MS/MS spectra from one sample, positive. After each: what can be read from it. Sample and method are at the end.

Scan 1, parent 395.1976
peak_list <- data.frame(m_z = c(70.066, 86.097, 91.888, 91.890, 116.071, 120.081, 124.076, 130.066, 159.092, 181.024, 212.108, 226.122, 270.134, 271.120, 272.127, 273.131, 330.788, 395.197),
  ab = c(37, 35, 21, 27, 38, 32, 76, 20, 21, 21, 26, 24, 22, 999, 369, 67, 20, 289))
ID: Best ion formula, uncertain: C23H27N2O4+. Estimated probability 0.81. Retention time: 2.9 min.
Peak formulas, by exact mass: 124.076 C7H10NO+; 271.120 C16H17NO3+•; 395.197 C23H27N2O4+ precursor

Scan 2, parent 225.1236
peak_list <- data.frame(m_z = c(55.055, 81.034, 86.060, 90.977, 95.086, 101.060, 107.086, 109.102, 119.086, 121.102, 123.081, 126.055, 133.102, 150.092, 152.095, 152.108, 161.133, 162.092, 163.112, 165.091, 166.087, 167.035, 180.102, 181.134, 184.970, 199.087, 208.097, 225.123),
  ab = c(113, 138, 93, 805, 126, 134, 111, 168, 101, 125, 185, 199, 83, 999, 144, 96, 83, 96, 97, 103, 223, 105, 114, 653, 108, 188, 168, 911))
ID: Best ion formula, uncertain: C11H17N2O3+. Estimated probability 0.86. Retention time: 2.9 min.
Chance of each structure for C11H16N2O3 [M+H]+: Butalbital, C=CCC1(CC(C)C)C(=O)NC(=O)NC1=O 0.10; Talbutal, C=CCC1(C(C)CC)C(=O)NC(=O)NC1=O 0.06; Enallylpropymal, C=CCC1(C(C)C)C(=O)NC(=O)N(C)C1=O 0.04; something else 0.80
Peak formulas, by exact mass: 55.055 C4H7+; 81.034 C5H5O+; 86.060 C4H8NO+; 95.086 C7H11+; 101.060 C5H9O2+; 107.086 C8H11+; 109.102 C8H13+; 119.086 C9H11+; 121.102 C9H13+; 123.081 C8H11O+; 126.055 C6H8NO2+; 133.102 C10H13+; 150.092 C9H12NO+; 152.108 C9H14NO+; 162.092 C10H12NO+; 165.091 C10H13O2+; 166.087 C9H12NO2+; 180.102 C10H14NO2+; 181.134 C10H17N2O+; 208.097 C11H14NO3+; 225.123 C11H17N2O3+ precursor

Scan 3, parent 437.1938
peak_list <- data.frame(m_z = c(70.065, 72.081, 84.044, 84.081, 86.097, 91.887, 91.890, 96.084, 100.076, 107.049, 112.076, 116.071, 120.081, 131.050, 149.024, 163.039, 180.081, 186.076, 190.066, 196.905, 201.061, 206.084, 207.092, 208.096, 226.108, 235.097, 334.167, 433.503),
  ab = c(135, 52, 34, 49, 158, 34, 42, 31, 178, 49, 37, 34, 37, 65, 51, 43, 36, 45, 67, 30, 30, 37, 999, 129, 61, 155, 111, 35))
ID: Low-mass fragments fit 100.076 C5H10NO+, 86.097 C5H12N+, 72.081 C4H10N+, 70.065 C4H8N+. Formula: undetermined. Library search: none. Retention time: 2.9 min.
